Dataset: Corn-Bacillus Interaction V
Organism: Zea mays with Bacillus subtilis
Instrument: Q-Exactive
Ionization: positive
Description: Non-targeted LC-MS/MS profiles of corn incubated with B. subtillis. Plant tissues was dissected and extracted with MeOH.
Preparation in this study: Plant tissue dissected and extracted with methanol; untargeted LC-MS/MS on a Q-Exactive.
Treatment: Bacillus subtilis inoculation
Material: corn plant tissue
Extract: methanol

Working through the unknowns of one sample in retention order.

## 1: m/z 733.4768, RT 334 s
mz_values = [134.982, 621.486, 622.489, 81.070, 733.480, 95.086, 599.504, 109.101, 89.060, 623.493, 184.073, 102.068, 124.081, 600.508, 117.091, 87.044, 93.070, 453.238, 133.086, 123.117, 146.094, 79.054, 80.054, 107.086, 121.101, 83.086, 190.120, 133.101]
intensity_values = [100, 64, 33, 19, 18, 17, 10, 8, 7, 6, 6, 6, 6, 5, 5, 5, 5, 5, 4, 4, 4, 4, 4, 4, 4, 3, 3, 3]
Tentatively CCCCCC=CCC=CCCCCCCCC(=O)OCC(COP(=O)(O)OC)OC(=O)CCCCCCCC=CCC=CCCCCC or a related isomer (C40H71O8P, [M+Na]+). This scan alone may not settle the call.
Structure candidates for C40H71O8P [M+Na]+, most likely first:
- CCCCCC=CCC=CCCCCCCCC(=O)OCC(COP(=O)(O)OC)OC(=O)CCCCCCCC=CCC=CCCCCC 0.57
- CCC=CCC=CCC=CCCCCCCCCCC(=O)OC(COC(=O)CCCCCCCC=CCCCCCC)COP(=O)(O)OC 0.03
- other 0.40
Fragment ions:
- m/z 81.070 C6H9+
- m/z 87.044 C4H7O2+
- m/z 93.070 C7H9+
- m/z 95.086 C7H11+
- m/z 109.101 C8H13+
- m/z 117.091 C6H13O2+
- m/z 123.117 C9H15+
- m/z 134.982 CH5NaO4P+
- m/z 453.238 C22H39NaO6P+
- m/z 733.480 C40H71NaO8P+ (precursor)

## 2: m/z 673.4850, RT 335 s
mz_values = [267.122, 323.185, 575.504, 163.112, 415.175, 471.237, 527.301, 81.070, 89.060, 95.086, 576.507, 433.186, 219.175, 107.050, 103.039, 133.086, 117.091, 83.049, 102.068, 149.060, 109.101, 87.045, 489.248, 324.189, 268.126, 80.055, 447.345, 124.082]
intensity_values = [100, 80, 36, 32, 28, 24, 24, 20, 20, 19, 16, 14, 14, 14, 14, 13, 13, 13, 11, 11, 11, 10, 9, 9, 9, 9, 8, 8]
Ion C37H70O8P+, likely [M+H]+ of C37H69O8P; structure open. This scan alone may not settle the call.
Fragment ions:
- m/z 81.070 C6H9+
- m/z 83.049 C5H7O+
- m/z 87.045 C4H7O2+
- m/z 95.086 C7H11+
- m/z 103.039 C4H7O3+
- m/z 109.101 C8H13+
- m/z 117.091 C6H13O2+
- m/z 149.060 C9H9O2+
- m/z 163.112 C11H15O+
- m/z 219.175 C15H23O+
- m/z 267.122 C14H19O5+
- m/z 323.185 C18H27O5+
- m/z 447.345 C28H47O4+
- m/z 575.504 C37H67O4+ (loss of H3PO4)

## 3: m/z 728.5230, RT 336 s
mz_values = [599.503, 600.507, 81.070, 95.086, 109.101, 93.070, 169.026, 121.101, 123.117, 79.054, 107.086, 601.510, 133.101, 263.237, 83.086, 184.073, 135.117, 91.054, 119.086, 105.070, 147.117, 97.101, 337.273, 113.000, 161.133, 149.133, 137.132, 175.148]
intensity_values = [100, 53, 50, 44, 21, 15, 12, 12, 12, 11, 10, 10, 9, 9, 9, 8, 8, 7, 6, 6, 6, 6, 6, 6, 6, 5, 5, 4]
Tentative composition C40H75NO8P+.
Fragment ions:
- m/z 79.054 C6H7+
- m/z 81.070 C6H9+
- m/z 83.086 C6H11+
- m/z 91.054 C7H7+
- m/z 93.070 C7H9+
- m/z 95.086 C7H11+
- m/z 97.101 C7H13+
- m/z 105.070 C8H9+
- m/z 107.086 C8H11+
- m/z 109.101 C8H13+
- m/z 113.000 CH6O4P+
- m/z 119.086 C9H11+
- m/z 121.101 C9H13+
- m/z 123.117 C9H15+
- m/z 133.101 C10H13+
- m/z 135.117 C10H15+
- m/z 137.132 C10H17+
- m/z 147.117 C11H15+
- m/z 149.133 C11H17+
- m/z 161.133 C12H17+
- m/z 169.026 C4H10O5P+
- m/z 175.148 C13H19+
- m/z 184.073 C5H15NO4P+
- m/z 263.237 C18H31O+
- m/z 337.273 C21H37O3+
- m/z 599.503 C39H67O4+ (loss of CH8NO4P)

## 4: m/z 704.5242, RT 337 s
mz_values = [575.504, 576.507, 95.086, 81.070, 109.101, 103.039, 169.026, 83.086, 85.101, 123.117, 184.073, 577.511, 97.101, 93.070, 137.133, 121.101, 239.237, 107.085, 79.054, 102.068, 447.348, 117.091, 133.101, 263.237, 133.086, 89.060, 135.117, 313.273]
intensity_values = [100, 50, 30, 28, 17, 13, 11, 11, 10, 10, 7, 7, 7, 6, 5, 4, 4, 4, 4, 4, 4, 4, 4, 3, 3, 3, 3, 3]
Ion C38H75NO8P+, likely [M+NH4]+ of C38H71O8P; structure open. Likely class: Glycerophospholipids.
Structure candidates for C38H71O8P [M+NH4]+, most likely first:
- CCCCCC=CCC=CCCCCCCCC(=O)OC(COC(=O)CCCCCCCCCCCCCCC)COP(=O)(O)OC 0.30
- CCCCCC=CCC=CCCCCCCCC(=O)OCC(COP(=O)(O)OC)OC(=O)CCCCCCCCCCCCCCC (in silico) 0.04
- other 0.66
Fragment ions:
- m/z 79.054 C6H7+
- m/z 81.070 C6H9+
- m/z 83.086 C6H11+
- m/z 85.101 C6H13+
- m/z 93.070 C7H9+
- m/z 95.086 C7H11+
- m/z 97.101 C7H13+
- m/z 103.039 C4H7O3+
- m/z 107.085 C8H11+
- m/z 109.101 C8H13+
- m/z 121.101 C9H13+
- m/z 123.117 C9H15+
- m/z 137.133 C10H17+
- m/z 169.026 C4H10O5P+
- m/z 184.073 C5H15NO4P+
- m/z 239.237 C16H31O+
- m/z 575.504 C37H67O4+ (loss of CH8NO4P)

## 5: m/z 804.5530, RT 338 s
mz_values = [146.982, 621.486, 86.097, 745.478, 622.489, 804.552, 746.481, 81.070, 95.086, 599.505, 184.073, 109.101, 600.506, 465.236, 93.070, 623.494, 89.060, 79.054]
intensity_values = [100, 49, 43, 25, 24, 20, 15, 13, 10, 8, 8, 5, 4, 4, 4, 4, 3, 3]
Tentatively the lipid PC 36:4 (C44H80NO8P, [M+Na]+).
Fragment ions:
- m/z 81.070 C6H9+
- m/z 86.097 C5H12N+
- m/z 95.086 C7H11+
- m/z 109.101 C8H13+
- m/z 146.982 C2H5NaO4P+
- m/z 599.505 C39H67O4+
- m/z 745.478 C41H71NaO8P+ (loss of C3H9N)
- m/z 804.552 C44H80NNaO8P+ (precursor)

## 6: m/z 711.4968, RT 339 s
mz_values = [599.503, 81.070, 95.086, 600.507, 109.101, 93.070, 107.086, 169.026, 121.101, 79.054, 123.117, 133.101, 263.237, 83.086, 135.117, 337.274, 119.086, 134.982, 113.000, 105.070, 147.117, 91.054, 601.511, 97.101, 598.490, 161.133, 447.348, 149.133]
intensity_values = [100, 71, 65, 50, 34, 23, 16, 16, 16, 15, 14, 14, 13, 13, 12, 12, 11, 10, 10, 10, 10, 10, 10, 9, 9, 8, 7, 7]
[M+H]+ of C40H71O8P; probably CCCCCC=CCC=CCCCCCCCC(=O)OCC(COP(=O)(O)OC)OC(=O)CCCCCCCC=CCC=CCCCCC or a near isomer.
Structure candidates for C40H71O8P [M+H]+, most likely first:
- CCCCCC=CCC=CCCCCCCCC(=O)OCC(COP(=O)(O)OC)OC(=O)CCCCCCCC=CCC=CCCCCC 0.22
- other 0.78
Fragment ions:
- m/z 79.054 C6H7+
- m/z 81.070 C6H9+
- m/z 83.086 C6H11+
- m/z 91.054 C7H7+
- m/z 93.070 C7H9+
- m/z 95.086 C7H11+
- m/z 97.101 C7H13+
- m/z 105.070 C8H9+
- m/z 107.086 C8H11+
- m/z 109.101 C8H13+
- m/z 113.000 CH6O4P+
- m/z 119.086 C9H11+
- m/z 121.101 C9H13+
- m/z 123.117 C9H15+
- m/z 133.101 C10H13+
- m/z 135.117 C10H15+
- m/z 147.117 C11H15+
- m/z 149.133 C11H17+
- m/z 161.133 C12H17+
- m/z 169.026 C4H10O5P+
- m/z 263.237 C18H31O+
- m/z 337.274 C21H37O3+
- m/z 447.348 C28H47O4+
- m/z 599.503 C39H67O4+ (loss of CH5O4P)

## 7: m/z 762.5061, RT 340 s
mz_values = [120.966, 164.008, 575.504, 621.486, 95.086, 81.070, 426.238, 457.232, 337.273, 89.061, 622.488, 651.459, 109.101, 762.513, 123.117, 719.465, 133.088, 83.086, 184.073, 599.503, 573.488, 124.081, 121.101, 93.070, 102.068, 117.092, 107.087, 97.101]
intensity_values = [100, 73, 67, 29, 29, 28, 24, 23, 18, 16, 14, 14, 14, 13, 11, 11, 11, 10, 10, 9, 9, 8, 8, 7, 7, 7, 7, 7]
The ion is C41H74NNaO8P+. This scan alone may not settle the call.
Fragment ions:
- m/z 81.070 C6H9+
- m/z 83.086 C6H11+
- m/z 93.070 C7H9+
- m/z 95.086 C7H11+
- m/z 97.101 C7H13+
- m/z 109.101 C8H13+
- m/z 121.101 C9H13+
- m/z 123.117 C9H15+
- m/z 164.008 C2H8NNaO4P+
- m/z 426.238 C20H38NNaO5P+
- m/z 457.232 C21H39NaO7P+
- m/z 621.486 C39H66NaO4+ (loss of C2H8NO4P)
- m/z 719.465 C39H69NaO8P+ (loss of C2H5N)
- m/z 762.513 C41H74NNaO8P+ (precursor)

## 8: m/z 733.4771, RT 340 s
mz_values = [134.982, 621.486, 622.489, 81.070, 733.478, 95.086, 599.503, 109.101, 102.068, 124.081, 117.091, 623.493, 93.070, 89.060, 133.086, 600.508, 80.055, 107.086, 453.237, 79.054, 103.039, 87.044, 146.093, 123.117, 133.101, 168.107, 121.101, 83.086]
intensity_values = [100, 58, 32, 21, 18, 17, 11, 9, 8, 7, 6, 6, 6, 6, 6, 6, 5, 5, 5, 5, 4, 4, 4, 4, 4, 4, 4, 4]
Tentatively CCCCCC=CCC=CCCCCCCCC(=O)OCC(COP(=O)(O)OC)OC(=O)CCCCCCCC=CCC=CCCCCC or a related isomer (C40H71O8P, [M+Na]+). This scan alone may not settle the call.
Structure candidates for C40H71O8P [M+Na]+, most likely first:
- CCCCCC=CCC=CCCCCCCCC(=O)OCC(COP(=O)(O)OC)OC(=O)CCCCCCCC=CCC=CCCCCC 0.58
- CCC=CCC=CCC=CCCCCCCCCCC(=O)OC(COC(=O)CCCCCCCC=CCCCCCC)COP(=O)(O)OC 0.03
- other 0.39
Fragment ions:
- m/z 79.054 C6H7+
- m/z 81.070 C6H9+
- m/z 87.044 C4H7O2+
- m/z 93.070 C7H9+
- m/z 95.086 C7H11+
- m/z 103.039 C4H7O3+
- m/z 107.086 C8H11+
- m/z 109.101 C8H13+
- m/z 117.091 C6H13O2+
- m/z 123.117 C9H15+
- m/z 134.982 CH5NaO4P+
- m/z 453.237 C22H39NaO6P+
- m/z 733.478 C40H71NaO8P+ (precursor)

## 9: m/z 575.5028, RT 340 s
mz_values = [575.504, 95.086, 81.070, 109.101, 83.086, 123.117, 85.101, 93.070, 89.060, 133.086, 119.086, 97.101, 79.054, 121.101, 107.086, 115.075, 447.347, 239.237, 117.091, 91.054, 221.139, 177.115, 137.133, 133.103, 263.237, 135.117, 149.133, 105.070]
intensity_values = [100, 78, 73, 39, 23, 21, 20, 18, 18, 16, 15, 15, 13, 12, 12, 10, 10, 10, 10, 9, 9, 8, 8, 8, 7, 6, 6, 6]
Ion C37H67O4+, likely [M+H-H2O]+ of C37H68O5; structure open. Likely class: Glycerolipids.
Fragment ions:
- m/z 79.054 C6H7+
- m/z 81.070 C6H9+
- m/z 83.086 C6H11+
- m/z 85.101 C6H13+
- m/z 91.054 C7H7+
- m/z 93.070 C7H9+
- m/z 95.086 C7H11+
- m/z 97.101 C7H13+
- m/z 105.070 C8H9+
- m/z 107.086 C8H11+
- m/z 109.101 C8H13+
- m/z 115.075 C6H11O2+
- m/z 117.091 C6H13O2+
- m/z 119.086 C9H11+
- m/z 121.101 C9H13+
- m/z 123.117 C9H15+
- m/z 135.117 C10H15+
- m/z 137.133 C10H17+
- m/z 149.133 C11H17+
- m/z 239.237 C16H31O+
- m/z 263.237 C18H31O+
- m/z 447.347 C28H47O4+ (loss of C9H20)
- m/z 575.504 C37H67O4+ (precursor)

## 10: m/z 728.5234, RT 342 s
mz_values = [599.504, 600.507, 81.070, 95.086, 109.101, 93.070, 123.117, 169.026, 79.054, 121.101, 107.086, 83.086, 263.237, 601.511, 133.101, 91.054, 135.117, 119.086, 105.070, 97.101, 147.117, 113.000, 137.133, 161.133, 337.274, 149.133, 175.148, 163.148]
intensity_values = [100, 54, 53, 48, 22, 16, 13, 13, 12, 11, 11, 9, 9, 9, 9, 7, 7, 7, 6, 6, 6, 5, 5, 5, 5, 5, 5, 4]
[M+NH4]+ of C40H71O8P; probably CCCCCC=CCC=CCCCCCCCC(=O)OCC(COP(=O)(O)OC)OC(=O)CCCCCCCC=CCC=CCCCCC or a near isomer.
Structure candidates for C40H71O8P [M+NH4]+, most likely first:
- CCCCCC=CCC=CCCCCCCCC(=O)OCC(COP(=O)(O)OC)OC(=O)CCCCCCCC=CCC=CCCCCC 0.73
- CCC=CCC=CCC=CCCCCCCCCCC(=O)OC(COC(=O)CCCCCCCC=CCCCCCC)COP(=O)(O)OC 0.03
- other 0.24
Fragment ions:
- m/z 79.054 C6H7+
- m/z 81.070 C6H9+
- m/z 83.086 C6H11+
- m/z 91.054 C7H7+
- m/z 93.070 C7H9+
- m/z 95.086 C7H11+
- m/z 97.101 C7H13+
- m/z 105.070 C8H9+
- m/z 107.086 C8H11+
- m/z 109.101 C8H13+
- m/z 113.000 CH6O4P+
- m/z 119.086 C9H11+
- m/z 121.101 C9H13+
- m/z 123.117 C9H15+
- m/z 133.101 C10H13+
- m/z 135.117 C10H15+
- m/z 137.133 C10H17+
- m/z 147.117 C11H15+
- m/z 149.133 C11H17+
- m/z 161.133 C12H17+
- m/z 163.148 C12H19+
- m/z 169.026 C4H10O5P+
- m/z 175.148 C13H19+
- m/z 263.237 C18H31O+
- m/z 337.274 C21H37O3+
- m/z 599.504 C39H67O4+ (loss of CH8NO4P)

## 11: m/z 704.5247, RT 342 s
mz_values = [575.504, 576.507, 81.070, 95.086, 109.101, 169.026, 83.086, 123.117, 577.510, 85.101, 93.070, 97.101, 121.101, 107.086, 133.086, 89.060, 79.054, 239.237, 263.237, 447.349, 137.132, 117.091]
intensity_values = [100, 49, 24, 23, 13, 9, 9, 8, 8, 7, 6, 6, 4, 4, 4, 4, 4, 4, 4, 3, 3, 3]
Ion C38H75NO8P+, likely [M+NH4]+ of C38H71O8P; structure open.
Structure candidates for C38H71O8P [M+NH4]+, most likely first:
- CCCCCC=CCC=CCCCCCCCC(=O)OC(COC(=O)CCCCCCCCCCCCCCC)COP(=O)(O)OC 0.30
- CCCCCC=CCC=CCCCCCCCC(=O)OCC(COP(=O)(O)OC)OC(=O)CCCCCCCCCCCCCCC (in silico) 0.04
- other 0.66
Fragment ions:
- m/z 81.070 C6H9+
- m/z 83.086 C6H11+
- m/z 85.101 C6H13+
- m/z 93.070 C7H9+
- m/z 95.086 C7H11+
- m/z 97.101 C7H13+
- m/z 107.086 C8H11+
- m/z 109.101 C8H13+
- m/z 121.101 C9H13+
- m/z 123.117 C9H15+
- m/z 169.026 C4H10O5P+
- m/z 575.504 C37H67O4+ (loss of CH8NO4P)

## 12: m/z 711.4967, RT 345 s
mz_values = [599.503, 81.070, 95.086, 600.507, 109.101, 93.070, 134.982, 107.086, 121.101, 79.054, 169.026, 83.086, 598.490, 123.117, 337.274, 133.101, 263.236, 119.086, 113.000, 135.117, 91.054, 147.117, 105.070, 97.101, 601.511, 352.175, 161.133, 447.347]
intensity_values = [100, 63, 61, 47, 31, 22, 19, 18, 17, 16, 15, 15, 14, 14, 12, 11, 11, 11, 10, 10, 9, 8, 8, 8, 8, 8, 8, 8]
[M+H]+ of C40H71O8P; probably CCCCCC=CCC=CCCCCCCCC(=O)OCC(COP(=O)(O)OC)OC(=O)CCCCCCCC=CCC=CCCCCC or a near isomer.
Structure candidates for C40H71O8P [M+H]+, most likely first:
- CCCCCC=CCC=CCCCCCCCC(=O)OCC(COP(=O)(O)OC)OC(=O)CCCCCCCC=CCC=CCCCCC 0.22
- other 0.78
Fragment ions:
- m/z 79.054 C6H7+
- m/z 81.070 C6H9+
- m/z 83.086 C6H11+
- m/z 91.054 C7H7+
- m/z 93.070 C7H9+
- m/z 95.086 C7H11+
- m/z 97.101 C7H13+
- m/z 105.070 C8H9+
- m/z 107.086 C8H11+
- m/z 109.101 C8H13+
- m/z 113.000 CH6O4P+
- m/z 119.086 C9H11+
- m/z 121.101 C9H13+
- m/z 123.117 C9H15+
- m/z 133.101 C10H13+
- m/z 135.117 C10H15+
- m/z 147.117 C11H15+
- m/z 161.133 C12H17+
- m/z 169.026 C4H10O5P+
- m/z 263.236 C18H31O+
- m/z 337.274 C21H37O3+
- m/z 447.347 C28H47O4+
- m/z 599.503 C39H67O4+ (loss of CH5O4P)

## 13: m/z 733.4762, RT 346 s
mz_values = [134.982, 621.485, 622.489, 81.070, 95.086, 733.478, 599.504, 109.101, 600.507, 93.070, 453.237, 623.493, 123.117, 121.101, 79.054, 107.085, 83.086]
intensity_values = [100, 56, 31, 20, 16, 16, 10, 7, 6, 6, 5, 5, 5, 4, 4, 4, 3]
Tentatively CCCCCC=CCC=CCCCCCCCC(=O)OCC(COP(=O)(O)OC)OC(=O)CCCCCCCC=CCC=CCCCCC or a related isomer (C40H71O8P, [M+Na]+). This scan alone may not settle the call.
Structure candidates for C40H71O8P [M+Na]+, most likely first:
- CCCCCC=CCC=CCCCCCCCC(=O)OCC(COP(=O)(O)OC)OC(=O)CCCCCCCC=CCC=CCCCCC 0.58
- CCC=CCC=CCC=CCCCCCCCCCC(=O)OC(COC(=O)CCCCCCCC=CCCCCCC)COP(=O)(O)OC 0.03
- other 0.39
Fragment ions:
- m/z 79.054 C6H7+
- m/z 81.070 C6H9+
- m/z 93.070 C7H9+
- m/z 95.086 C7H11+
- m/z 109.101 C8H13+
- m/z 121.101 C9H13+
- m/z 123.117 C9H15+
- m/z 134.982 CH5NaO4P+
- m/z 453.237 C22H39NaO6P+
- m/z 733.478 C40H71NaO8P+ (precursor)

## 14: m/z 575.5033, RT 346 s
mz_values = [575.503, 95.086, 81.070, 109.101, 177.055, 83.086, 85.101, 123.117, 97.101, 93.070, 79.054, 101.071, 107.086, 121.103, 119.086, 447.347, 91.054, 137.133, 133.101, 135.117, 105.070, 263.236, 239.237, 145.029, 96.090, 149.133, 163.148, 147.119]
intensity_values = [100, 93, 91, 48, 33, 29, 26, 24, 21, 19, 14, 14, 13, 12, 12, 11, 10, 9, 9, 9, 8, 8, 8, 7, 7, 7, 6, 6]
Tentative composition C37H67O4+. The call may need more than this one scan.
Fragment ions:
- m/z 79.054 C6H7+
- m/z 81.070 C6H9+
- m/z 83.086 C6H11+
- m/z 85.101 C6H13+
- m/z 91.054 C7H7+
- m/z 93.070 C7H9+
- m/z 95.086 C7H11+
- m/z 97.101 C7H13+
- m/z 105.070 C8H9+
- m/z 107.086 C8H11+
- m/z 109.101 C8H13+
- m/z 119.086 C9H11+
- m/z 123.117 C9H15+
- m/z 133.101 C10H13+
- m/z 135.117 C10H15+
- m/z 137.133 C10H17+
- m/z 145.029 C9H5O2+
- m/z 149.133 C11H17+
- m/z 163.148 C12H19+
- m/z 177.055 C10H9O3+
- m/z 239.237 C16H31O+
- m/z 263.236 C18H31O+
- m/z 447.347 C28H47O4+ (loss of C9H20)
- m/z 575.503 C37H67O4+ (precursor)

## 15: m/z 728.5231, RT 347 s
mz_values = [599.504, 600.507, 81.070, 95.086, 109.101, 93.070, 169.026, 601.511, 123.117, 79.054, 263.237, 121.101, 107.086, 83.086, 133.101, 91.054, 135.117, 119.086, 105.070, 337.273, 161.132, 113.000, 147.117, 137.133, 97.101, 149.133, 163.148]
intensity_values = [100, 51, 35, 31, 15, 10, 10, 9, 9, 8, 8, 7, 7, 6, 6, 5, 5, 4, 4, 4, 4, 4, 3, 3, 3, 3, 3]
[M+NH4]+ of C40H71O8P; probably CCCCCC=CCC=CCCCCCCCC(=O)OCC(COP(=O)(O)OC)OC(=O)CCCCCCCC=CCC=CCCCCC or a near isomer.
Structure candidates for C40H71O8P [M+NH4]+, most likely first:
- CCCCCC=CCC=CCCCCCCCC(=O)OCC(COP(=O)(O)OC)OC(=O)CCCCCCCC=CCC=CCCCCC 0.73
- CCC=CCC=CCC=CCCCCCCCCCC(=O)OC(COC(=O)CCCCCCCC=CCCCCCC)COP(=O)(O)OC 0.03
- other 0.24
Fragment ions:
- m/z 79.054 C6H7+
- m/z 81.070 C6H9+
- m/z 83.086 C6H11+
- m/z 91.054 C7H7+
- m/z 93.070 C7H9+
- m/z 95.086 C7H11+
- m/z 105.070 C8H9+
- m/z 107.086 C8H11+
- m/z 109.101 C8H13+
- m/z 119.086 C9H11+
- m/z 121.101 C9H13+
- m/z 123.117 C9H15+
- m/z 133.101 C10H13+
- m/z 135.117 C10H15+
- m/z 169.026 C4H10O5P+
- m/z 263.237 C18H31O+
- m/z 337.273 C21H37O3+
- m/z 599.504 C39H67O4+ (loss of CH8NO4P)

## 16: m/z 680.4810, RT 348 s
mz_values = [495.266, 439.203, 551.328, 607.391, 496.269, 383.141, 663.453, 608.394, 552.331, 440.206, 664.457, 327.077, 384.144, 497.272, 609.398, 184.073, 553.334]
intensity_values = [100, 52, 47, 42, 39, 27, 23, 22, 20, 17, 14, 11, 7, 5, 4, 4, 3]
Likely Tris(2,4-di-tert-butylphenyl)phosphate, CC(C)(C)c1ccc(OP(=O)(Oc2ccc(C(C)(C)C)cc2C(C)(C)C)Oc2ccc(C(C)(C)C)cc2C(C)(C)C)c(C(C)(C)C)c1 (C42H63O4P, [M+NH4]+). Likely class: Organic phosphoric acids and derivatives.
Structure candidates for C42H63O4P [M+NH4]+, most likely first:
- Tris(2,4-di-tert-butylphenyl)phosphate, CC(C)(C)c1ccc(OP(=O)(Oc2ccc(C(C)(C)C)cc2C(C)(C)C)Oc2ccc(C(C)(C)C)cc2C(C)(C)C)c(C(C)(C)C)c1 0.85
- other 0.15
Fragment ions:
- m/z 327.077 C18H16O4P+
- m/z 383.141 C22H24O4P+
- m/z 439.203 C26H32O4P+
- m/z 495.266 C30H40O4P+ (loss of C12H27N)
- m/z 551.328 C34H48O4P+ (loss of C8H19N)
- m/z 607.391 C38H56O4P+ (loss of C4H11N)
- m/z 663.453 C42H64O4P+ (loss of NH3)

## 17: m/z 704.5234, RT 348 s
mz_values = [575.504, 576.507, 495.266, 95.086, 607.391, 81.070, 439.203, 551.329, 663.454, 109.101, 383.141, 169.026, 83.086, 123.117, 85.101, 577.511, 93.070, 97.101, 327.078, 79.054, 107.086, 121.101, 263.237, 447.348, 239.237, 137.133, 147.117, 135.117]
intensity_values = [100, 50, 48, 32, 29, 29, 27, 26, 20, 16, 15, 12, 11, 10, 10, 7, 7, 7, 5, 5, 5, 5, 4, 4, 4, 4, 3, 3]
Tentatively CCCCC=CCC=CCCCCCCCC(=O)OC(COC(=O)CCCCCCCCCCCCCCCC)COP(=O)(O)OC or a related isomer (C38H71O8P, [M+NH4]+).

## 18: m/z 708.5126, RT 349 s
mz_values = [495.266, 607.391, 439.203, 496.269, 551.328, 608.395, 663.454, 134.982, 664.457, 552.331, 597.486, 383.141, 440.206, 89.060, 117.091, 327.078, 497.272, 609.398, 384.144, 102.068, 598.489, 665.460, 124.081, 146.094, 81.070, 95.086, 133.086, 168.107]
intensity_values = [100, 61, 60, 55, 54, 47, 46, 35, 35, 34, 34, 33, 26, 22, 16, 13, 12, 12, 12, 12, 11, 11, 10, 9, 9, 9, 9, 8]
Losses from the precursor: C2H7N to 663.454. Low-mass fragments fit 95.086 C7H11+, 89.060 C4H9O2+, 81.070 C6H9+. No confident formula. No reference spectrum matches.

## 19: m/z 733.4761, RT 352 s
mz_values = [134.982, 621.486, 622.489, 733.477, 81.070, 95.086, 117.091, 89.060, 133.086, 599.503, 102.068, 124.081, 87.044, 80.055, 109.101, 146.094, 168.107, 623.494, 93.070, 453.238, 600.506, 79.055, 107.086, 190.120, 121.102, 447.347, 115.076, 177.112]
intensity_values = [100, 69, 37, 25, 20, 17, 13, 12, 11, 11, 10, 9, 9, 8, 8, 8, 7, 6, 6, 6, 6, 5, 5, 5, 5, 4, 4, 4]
Tentatively CCCCCC=CCC=CCCCCCCCC(=O)OCC(COP(=O)(O)OC)OC(=O)CCCCCCCC=CCC=CCCCCC or a related isomer (C40H71O8P, [M+Na]+). This scan alone may not settle the call.
Structure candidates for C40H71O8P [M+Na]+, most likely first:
- CCCCCC=CCC=CCCCCCCCC(=O)OCC(COP(=O)(O)OC)OC(=O)CCCCCCCC=CCC=CCCCCC 0.57
- CCC=CCC=CCC=CCCCCCCCCCC(=O)OC(COC(=O)CCCCCCCC=CCCCCCC)COP(=O)(O)OC 0.03
- other 0.40
Fragment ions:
- m/z 79.055 C6H7+
- m/z 81.070 C6H9+
- m/z 87.044 C4H7O2+
- m/z 93.070 C7H9+
- m/z 95.086 C7H11+
- m/z 107.086 C8H11+
- m/z 109.101 C8H13+
- m/z 115.076 C6H11O2+
- m/z 117.091 C6H13O2+
- m/z 121.102 C9H13+
- m/z 134.982 CH5NaO4P+
- m/z 447.347 C28H47O4+
- m/z 453.238 C22H39NaO6P+
- m/z 733.477 C40H71NaO8P+ (precursor)
